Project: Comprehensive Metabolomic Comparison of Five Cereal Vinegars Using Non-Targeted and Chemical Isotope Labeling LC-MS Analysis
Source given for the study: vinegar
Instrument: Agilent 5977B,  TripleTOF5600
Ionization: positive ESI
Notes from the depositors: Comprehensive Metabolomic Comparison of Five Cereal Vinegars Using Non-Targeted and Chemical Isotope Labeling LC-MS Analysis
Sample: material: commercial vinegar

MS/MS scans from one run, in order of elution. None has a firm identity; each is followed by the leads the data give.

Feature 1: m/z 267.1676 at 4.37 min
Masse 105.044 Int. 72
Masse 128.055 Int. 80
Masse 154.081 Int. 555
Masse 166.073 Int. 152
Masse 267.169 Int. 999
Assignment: Best ion formula, uncertain: C12H24N2NaO3+.

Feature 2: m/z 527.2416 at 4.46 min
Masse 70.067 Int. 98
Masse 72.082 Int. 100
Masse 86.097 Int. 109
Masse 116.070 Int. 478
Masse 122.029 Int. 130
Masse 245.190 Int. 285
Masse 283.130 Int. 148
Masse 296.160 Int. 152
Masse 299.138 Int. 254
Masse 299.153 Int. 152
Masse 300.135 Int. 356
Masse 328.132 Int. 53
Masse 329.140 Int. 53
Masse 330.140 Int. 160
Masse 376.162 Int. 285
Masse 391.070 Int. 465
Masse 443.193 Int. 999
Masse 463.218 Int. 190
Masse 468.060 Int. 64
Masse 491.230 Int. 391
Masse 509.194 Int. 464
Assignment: Small ions: 116.070 C5H10NO2+, 86.097 C5H12N+, 72.082 C4H10N+. Formula: undetermined. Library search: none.

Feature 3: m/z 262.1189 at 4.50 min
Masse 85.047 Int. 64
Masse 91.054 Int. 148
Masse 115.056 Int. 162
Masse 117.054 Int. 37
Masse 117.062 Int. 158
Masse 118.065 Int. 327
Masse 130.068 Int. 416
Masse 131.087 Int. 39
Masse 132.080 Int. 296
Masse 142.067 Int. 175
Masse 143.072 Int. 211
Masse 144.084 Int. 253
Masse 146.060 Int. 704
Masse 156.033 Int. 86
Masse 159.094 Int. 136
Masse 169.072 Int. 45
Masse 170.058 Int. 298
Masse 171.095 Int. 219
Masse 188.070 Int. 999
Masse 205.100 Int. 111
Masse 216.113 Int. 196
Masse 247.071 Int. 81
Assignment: Tentatively Glycyl-tryptophan, NCC(=O)NC(Cc1c[nH]c2ccccc12)C(=O)O or a related isomer (C13H15N3O3, [M+H]+). Likely class: Carboxylic acids and derivatives. This scan alone may not settle the call. (p = 0.63).
Peak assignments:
  216.113 = C12H14N3O+
  188.070 = C11H10NO2+
  146.060 = C9H8NO+
  132.080 = C9H10N+
  118.065 = C8H8N+
  91.054 = C7H7+
Candidates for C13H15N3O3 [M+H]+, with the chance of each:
  Glycyl-tryptophan, NCC(=O)NC(Cc1c[nH]c2ccccc12)C(=O)O (63%)
  none of these (37%)

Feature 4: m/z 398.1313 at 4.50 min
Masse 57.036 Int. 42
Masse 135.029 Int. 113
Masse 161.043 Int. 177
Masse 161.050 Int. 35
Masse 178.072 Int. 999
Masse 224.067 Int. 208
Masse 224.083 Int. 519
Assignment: Formula: undetermined. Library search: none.

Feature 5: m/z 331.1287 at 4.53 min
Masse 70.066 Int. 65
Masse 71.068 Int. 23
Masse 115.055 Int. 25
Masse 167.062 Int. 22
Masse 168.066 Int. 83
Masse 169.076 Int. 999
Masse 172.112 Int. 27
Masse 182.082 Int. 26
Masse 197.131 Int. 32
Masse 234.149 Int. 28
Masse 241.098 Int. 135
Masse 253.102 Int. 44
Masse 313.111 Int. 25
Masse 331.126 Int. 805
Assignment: Losses from the precursor: C6H10O5 to 169.076. Small ions: 70.066 C4H8N+. Tentative formulas, best first: C17H19N2O5+, score 0.49. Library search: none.

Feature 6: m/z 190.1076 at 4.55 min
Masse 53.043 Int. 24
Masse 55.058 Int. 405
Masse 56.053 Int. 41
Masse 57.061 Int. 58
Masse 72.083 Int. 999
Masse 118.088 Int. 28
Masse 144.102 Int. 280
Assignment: Best ion formula, uncertain: C8H16NO4+. Another ion of the same compound would help confirm this. Much of the strong signal is not assigned to this ion.

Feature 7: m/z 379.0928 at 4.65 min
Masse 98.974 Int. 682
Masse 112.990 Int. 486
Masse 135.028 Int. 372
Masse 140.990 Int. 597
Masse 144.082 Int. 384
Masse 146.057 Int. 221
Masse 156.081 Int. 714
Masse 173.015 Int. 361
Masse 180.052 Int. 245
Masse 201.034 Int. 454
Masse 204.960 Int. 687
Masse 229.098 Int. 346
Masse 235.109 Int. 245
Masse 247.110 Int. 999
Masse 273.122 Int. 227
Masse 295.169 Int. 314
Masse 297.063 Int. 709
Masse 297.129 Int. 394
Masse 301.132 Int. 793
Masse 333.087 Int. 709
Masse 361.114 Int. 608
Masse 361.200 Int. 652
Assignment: Losses from the precursor: CH2O2 to 333.087. Small ions: 156.081 C11H10N+, 144.082 C10H10N+. Formula: undetermined. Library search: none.

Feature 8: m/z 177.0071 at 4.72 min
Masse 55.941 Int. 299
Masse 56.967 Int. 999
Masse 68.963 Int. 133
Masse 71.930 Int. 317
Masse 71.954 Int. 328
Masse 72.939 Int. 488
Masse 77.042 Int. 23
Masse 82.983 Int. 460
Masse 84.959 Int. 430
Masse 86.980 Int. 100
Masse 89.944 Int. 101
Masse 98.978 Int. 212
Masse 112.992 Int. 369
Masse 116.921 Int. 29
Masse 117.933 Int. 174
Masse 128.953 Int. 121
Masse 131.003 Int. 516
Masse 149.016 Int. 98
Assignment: Reads as inorganic or metal-containing ion. (p = 0.80)
